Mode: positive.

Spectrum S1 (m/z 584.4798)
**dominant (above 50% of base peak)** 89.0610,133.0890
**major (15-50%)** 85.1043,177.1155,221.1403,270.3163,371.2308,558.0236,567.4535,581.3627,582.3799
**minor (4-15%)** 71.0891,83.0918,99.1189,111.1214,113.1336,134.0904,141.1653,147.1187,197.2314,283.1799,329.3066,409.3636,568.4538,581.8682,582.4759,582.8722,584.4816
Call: Tentative composition C30H66NO9+. This scan alone may not settle the call. RT = 473 s.
Assigned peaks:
- 584.4816: C30H66NO9+ (precursor)
- 567.4535: C30H63O9+ (NH3 lost)
- 371.2308: C16H35O9+
- 270.3163: C18H40N+
- 221.1403: C10H21O5+
- 177.1155: C11H15NO+•
- 147.1187: C11H15+
- 141.1653: C10H21+
- 113.1336: C8H17+
- 89.0610: C4H9O2+

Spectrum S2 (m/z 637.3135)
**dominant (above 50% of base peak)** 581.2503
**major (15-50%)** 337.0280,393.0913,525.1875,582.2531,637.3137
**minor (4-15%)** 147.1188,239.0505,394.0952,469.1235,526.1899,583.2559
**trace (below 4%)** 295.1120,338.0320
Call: Mass differences fit C4H8 to 581.2503. Small ions: 147.1188 C11H15+. No confident formula. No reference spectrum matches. RT = 500 s

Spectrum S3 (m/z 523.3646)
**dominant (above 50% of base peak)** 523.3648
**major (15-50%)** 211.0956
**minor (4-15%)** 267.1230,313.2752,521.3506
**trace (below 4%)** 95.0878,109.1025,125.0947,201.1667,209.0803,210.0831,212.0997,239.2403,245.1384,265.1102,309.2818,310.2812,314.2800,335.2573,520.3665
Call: Tentative composition C28H52NaO7+. RT = 514 s.
Assigned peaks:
- 523.3648: C28H52NaO7+ (precursor)
- 335.2573: C19H36NaO3+ (C9H16O4 lost)
- 313.2752: C19H37O3+
- 309.2818: C20H37O2+
- 239.2403: C16H31O+
- 211.0956: C9H16NaO4+
- 209.0803: C9H14NaO4+
- 109.1025: C8H13+

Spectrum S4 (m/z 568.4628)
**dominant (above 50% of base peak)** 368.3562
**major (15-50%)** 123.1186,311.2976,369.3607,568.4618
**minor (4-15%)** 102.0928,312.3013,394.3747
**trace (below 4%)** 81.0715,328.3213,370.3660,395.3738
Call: Likely formula C33H61NO6 ([M+H]+, ion C33H62NO6+). RT = 521 s.
Assigned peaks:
- 568.4618: C33H62NO6+ (precursor)
- 368.3562: C23H46NO2+
- 311.2976: C20H39O2+
- 123.1186: C9H15+
- 102.0928: C5H12NO+
Structure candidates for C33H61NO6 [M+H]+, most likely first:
- CCCCCCCCCCCCCCCCCC(=O)OCCN1C(C)(C)CC(OC(=O)CCC(=O)O)CC1(C)C (in silico), p=0.22
- something else, p=0.78

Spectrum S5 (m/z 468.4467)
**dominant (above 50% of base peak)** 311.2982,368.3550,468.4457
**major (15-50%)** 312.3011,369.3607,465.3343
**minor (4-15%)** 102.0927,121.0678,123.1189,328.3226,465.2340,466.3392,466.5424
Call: Likely formula C29H57NO3 ([M+H]+, ion C29H58NO3+). This scan alone may not settle the call. RT = 522 s.
Assigned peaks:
- 468.4457: C29H58NO3+ (precursor)
- 368.3550: C23H46NO2+ (C6H12O lost)
- 328.3226: C20H42NO2+ (C9H16O lost)
- 311.2982: C20H39O2+ (C9H19NO lost)
- 123.1189: C9H15+
- 102.0927: C5H12NO+
Structure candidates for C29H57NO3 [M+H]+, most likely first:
- CCCCCCCCCCCCCCCCCC(=O)OCCN1C(C)(C)CC(O)CC1(C)C, p=0.44
- something else, p=0.56

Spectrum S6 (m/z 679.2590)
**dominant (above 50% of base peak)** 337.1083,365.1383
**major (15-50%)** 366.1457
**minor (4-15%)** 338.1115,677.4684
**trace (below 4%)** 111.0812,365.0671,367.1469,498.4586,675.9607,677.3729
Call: Ranked ion formulas (unconfirmed): C31H44NaO15+ (69% of fragment height); C28H43N2O17+ (69% of fragment height). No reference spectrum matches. RT = 528 s

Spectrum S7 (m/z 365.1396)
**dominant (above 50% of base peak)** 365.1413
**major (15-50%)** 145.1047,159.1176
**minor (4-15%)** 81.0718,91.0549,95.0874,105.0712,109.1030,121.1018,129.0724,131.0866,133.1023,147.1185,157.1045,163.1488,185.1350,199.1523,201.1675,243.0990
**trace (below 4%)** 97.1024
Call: Tentative composition C22H21O5+. RT = 529 s.
Assigned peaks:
- 365.1413: C22H21O5+ (precursor)
- 185.1350: C14H17+ (C8H4O5 lost)
- 159.1176: C12H15+
- 147.1185: C11H15+
- 133.1023: C10H13+
- 131.0866: C10H11+
- 121.1018: C9H13+
- 109.1030: C8H13+
- 105.0712: C8H9+
- 97.1024: C7H13+
- 91.0549: C7H7+

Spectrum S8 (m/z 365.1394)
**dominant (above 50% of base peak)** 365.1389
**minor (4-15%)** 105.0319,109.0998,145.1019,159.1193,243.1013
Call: Tentative composition C20H22NaO5+. This scan alone may not settle the call. RT = 531 s.
Assigned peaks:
- 365.1389: C20H22NaO5+ (precursor)
- 243.1013: C13H16NaO3+ (C7H6O2 lost)
- 145.1019: C11H13+
- 105.0319: C5H6NaO+

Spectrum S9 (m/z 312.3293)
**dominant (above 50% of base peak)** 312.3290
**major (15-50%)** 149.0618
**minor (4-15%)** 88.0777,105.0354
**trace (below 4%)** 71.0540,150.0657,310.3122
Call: The ion is C20H42NO+. This scan alone may not settle the call. RT = 534 s

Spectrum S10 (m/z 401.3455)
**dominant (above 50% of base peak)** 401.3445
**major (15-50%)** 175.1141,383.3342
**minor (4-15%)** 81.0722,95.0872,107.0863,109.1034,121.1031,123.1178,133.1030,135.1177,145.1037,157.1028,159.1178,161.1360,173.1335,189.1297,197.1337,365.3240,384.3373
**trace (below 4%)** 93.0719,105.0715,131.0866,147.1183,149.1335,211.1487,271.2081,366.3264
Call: Likely 7-Oxocholesterol, CC(C)CCCC(C)C1CCC2C3C(=O)C=C4CC(O)CCC4(C)C3CCC12C or a close isomer (C27H44O2, [M+H]+). Class: Steroids and steroid derivatives. This scan alone may not settle the call. RT = 536 s.
Assigned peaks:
- 401.3445: C27H45O2+ (precursor)
- 383.3342: C27H43O+ (H2O lost)
- 365.3240: C27H41+ (2 H2O lost)
- 271.2081: C19H27O+ (C8H18O lost)
- 211.1487: C16H19+ (C11H26O2 lost)
- 197.1337: C15H17+
- 189.1297: C13H17O+
- 175.1141: C12H15O+
- 173.1335: C13H17+
- 159.1178: C12H15+
- 157.1028: C12H13+
- 149.1335: C11H17+
- 147.1183: C11H15+
- 135.1177: C10H15+
- 133.1030: C10H13+
- 131.0866: C10H11+
- 123.1178: C9H15+
- 121.1031: C9H13+
- 107.0863: C8H11+
- 105.0715: C8H9+
- 95.0872: C7H11+
Structure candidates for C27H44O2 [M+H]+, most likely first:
- 7-Oxocholesterol, CC(C)CCCC(C)C1CCC2C3C(=O)C=C4CC(O)CCC4(C)C3CCC12C, p=0.43
- CC(C)CCCC(C)C1CCC2C3CCC45OC4C(=O)CCC5(C)C3CCC12C, p=0.05
- Colestolone, CC(C)CCCC(C)C1CC(=O)C2=C3CCC4CC(O)CCC4(C)C3CCC21C, p=0.05
- CC(C)CCCC(C)C1CCC2C3C(=O)C=C4CCCC(O)C4(C)C3CCC12C, p=0.05
- something else, p=0.42

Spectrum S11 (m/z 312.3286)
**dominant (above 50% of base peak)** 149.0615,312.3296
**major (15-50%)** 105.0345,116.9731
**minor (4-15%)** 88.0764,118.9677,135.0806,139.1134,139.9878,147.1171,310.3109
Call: The ion is C20H42NO+. This scan alone may not settle the call. RT = 536 s

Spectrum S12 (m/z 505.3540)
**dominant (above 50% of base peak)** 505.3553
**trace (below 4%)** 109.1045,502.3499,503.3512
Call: Tentative composition C30H49O6+. RT = 539 s

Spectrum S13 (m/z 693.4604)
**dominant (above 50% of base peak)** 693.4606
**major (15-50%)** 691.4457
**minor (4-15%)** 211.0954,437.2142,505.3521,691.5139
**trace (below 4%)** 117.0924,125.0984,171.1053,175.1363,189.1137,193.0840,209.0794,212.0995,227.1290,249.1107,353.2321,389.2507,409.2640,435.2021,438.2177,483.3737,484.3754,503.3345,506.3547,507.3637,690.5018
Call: The ion is C37H66NaO10+. RT = 543 s

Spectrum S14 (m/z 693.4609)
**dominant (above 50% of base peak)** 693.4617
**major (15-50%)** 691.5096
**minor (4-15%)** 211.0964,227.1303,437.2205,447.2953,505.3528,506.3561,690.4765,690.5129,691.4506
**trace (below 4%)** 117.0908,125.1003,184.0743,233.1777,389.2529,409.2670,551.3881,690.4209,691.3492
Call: The ion is C37H66NaO10+. This scan alone may not settle the call. RT = 545 s

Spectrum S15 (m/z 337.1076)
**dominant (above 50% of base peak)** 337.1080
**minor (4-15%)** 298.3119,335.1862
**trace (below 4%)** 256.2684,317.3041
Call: Tentative composition C18H18NaO5+. This scan alone may not settle the call. RT = 547 s

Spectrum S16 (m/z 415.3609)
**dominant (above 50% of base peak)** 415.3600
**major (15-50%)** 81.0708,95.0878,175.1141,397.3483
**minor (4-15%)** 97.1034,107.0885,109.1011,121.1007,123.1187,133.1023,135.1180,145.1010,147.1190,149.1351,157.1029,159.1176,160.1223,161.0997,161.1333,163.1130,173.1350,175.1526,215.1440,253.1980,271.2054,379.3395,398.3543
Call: Likely formula C28H46O2 ([M+H]+, ion C28H47O2+). Class: Steroids and steroid derivatives. RT = 552 s.
Assigned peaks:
- 415.3600: C28H47O2+ (precursor)
- 397.3483: C28H45O+ (H2O lost)
- 379.3395: C28H43+ (2 H2O lost)
- 215.1440: C15H19O+
- 175.1141: C12H15O+
- 173.1350: C13H17+
- 163.1130: C11H15O+
- 161.1333: C12H17+
- 159.1176: C12H15+
- 157.1029: C12H13+
- 147.1190: C11H15+
- 135.1180: C10H15+
- 133.1023: C10H13+
- 123.1187: C9H15+
- 109.1011: C8H13+
- 81.0708: C6H9+
Structure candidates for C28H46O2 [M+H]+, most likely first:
- 7-Ketocampesterol, CC(C)C(C)CCC(C)C1CCC2C3C(=O)C=C4CC(O)CCC4(C)C3CCC12C, p=0.12
- CC(C)C(C)CCC(C)C1CCC2C3C(C=O)=C4CC(O)CCC4(C)C3CCC12C, p=0.10
- 5a-Campestan-3,6-dion, CC(C)C(C)CCC(C)C1CCC2C3CC(=O)C4CC(=O)CCC4(C)C3CCC12C, p=0.04
- CCC(CCCC1CCC2C3C(=O)C=C4CC(O)CCC4(C)C3CCC12C)C(C)C, p=0.04
- CC(CCCC(C)(C)C)C1CCC2C3C(=O)C=C4CC(O)CCC4(C)C3CCC12C, p=0.03
- something else, p=0.67

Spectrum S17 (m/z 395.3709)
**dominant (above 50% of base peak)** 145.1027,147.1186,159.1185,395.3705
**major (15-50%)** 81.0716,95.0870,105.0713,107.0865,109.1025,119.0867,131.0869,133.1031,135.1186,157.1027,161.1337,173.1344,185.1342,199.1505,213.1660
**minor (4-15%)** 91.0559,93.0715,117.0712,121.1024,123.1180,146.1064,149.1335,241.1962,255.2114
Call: Tentative composition C29H47+. Class: Steroids and steroid derivatives. RT = 555 s.
Assigned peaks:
- 395.3705: C29H47+ (precursor)
- 255.2114: C19H27+ (C10H20 lost)
- 241.1962: C18H25+ (C11H22 lost)
- 213.1660: C16H21+ (C13H26 lost)
- 199.1505: C15H19+ (C14H28 lost)
- 185.1342: C14H17+
- 173.1344: C13H17+
- 161.1337: C12H17+
- 159.1185: C12H15+
- 157.1027: C12H13+
- 149.1335: C11H17+
- 147.1186: C11H15+
- 145.1027: C11H13+
- 135.1186: C10H15+
- 133.1031: C10H13+
- 131.0869: C10H11+
- 123.1180: C9H15+
- 121.1024: C9H13+
- 119.0867: C9H11+
- 117.0712: C9H9+
- 109.1025: C8H13+
- 107.0865: C8H11+
- 105.0713: C8H9+
- 95.0870: C7H11+
- 93.0715: C7H9+
- 91.0559: C7H7+
- 81.0716: C6H9+
Structure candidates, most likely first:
- Ikshusterol, CCC(CCC(C)C1CCC2C3C(O)C=C4CC(O)CCC4(C)C3CCC12C)C(C)C as [M+H-2H2O]+, p=0.19
- Stigmast-4-ene-3,6-diol, CCC(CCC(C)C1CCC2C3CC(O)C4=CC(O)CCC4(C)C3CCC12C)C(C)C as [M+H-2H2O]+, p=0.04
- CCC(CCC(C)C1CCC2C3C=CC4=CC=CCC4(C)C3CCC12C)C(C)C as [M+H]+, p=0.04
- something else, p=0.73

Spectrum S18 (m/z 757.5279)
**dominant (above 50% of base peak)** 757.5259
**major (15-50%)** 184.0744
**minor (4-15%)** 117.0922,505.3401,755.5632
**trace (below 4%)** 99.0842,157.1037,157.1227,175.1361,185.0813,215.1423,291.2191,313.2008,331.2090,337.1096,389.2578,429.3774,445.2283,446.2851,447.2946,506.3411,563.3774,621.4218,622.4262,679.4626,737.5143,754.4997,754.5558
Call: Tentative composition C42H75N2NaO6P+. Another ion of the same compound would help confirm this. RT = 565 s.
Assigned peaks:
- 757.5259: C42H75N2NaO6P+ (precursor)
- 447.2946: C26H42NO3P+•
- 445.2283: C22H35N2NaO4P+
- 429.3774: C29H49O2+
- 331.2090: C24H27O+
- 215.1423: C13H20NaO+
- 157.1227: C9H17O2+
- 117.0922: C6H13O2+

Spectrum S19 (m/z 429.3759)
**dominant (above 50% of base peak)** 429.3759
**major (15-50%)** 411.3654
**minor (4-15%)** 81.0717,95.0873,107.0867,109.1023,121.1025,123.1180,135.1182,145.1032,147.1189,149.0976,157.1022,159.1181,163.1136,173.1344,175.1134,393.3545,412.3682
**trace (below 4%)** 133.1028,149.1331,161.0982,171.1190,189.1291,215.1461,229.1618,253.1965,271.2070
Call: Tentatively CCC(CCC(C)C1CCC2C3C(=O)C=C4CC(O)CCC4(C)C3CCC12C)C(C)C or a related isomer (C29H48O2, [M+H]+). Class: Steroids and steroid derivatives. RT = 566 s.
Assigned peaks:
- 429.3759: C29H49O2+ (precursor)
- 411.3654: C29H47O+ (H2O lost)
- 393.3545: C29H45+ (2 H2O lost)
- 271.2070: C19H27O+ (C10H22O lost)
- 229.1618: C16H21O+
- 215.1461: C15H19O+
- 189.1291: C13H17O+
- 175.1134: C12H15O+
- 173.1344: C13H17+
- 171.1190: C13H15+
- 163.1136: C11H15O+
- 161.0982: C11H13O+
- 159.1181: C12H15+
- 157.1022: C12H13+
- 149.1331: C11H17+
- 149.0976: C10H13O+
- 147.1189: C11H15+
- 145.1032: C11H13+
- 135.1182: C10H15+
- 133.1028: C10H13+
- 123.1180: C9H15+
- 121.1025: C9H13+
- 109.1023: C8H13+
- 107.0867: C8H11+
- 95.0873: C7H11+
Structure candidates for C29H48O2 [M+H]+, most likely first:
- CCC(CCC(C)C1CCC2C3C(=O)C=C4CC(O)CCC4(C)C3CCC12C)C(C)C, p=0.24
- 6alpha-hydroxystigmast-4-en-3-one, CCC(CCC(C)C1CCC2C3CC(O)C4=CC(=O)CCC4(C)C3CCC12C)C(C)C, p=0.10
- CCC(CCC(C)C1CCC2C3C(C=O)=C4CC(O)CCC4(C)C3CCC12C)C(C)C, p=0.05
- something else, p=0.61

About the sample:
Species: Homo sapiens
Instrument: maXis
Preparation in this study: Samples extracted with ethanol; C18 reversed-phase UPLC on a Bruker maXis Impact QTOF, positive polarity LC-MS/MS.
This injection: clinical group: healthy late preterm infant; material: feces; method: C18 RP-UPLC maXis Impact positive mode
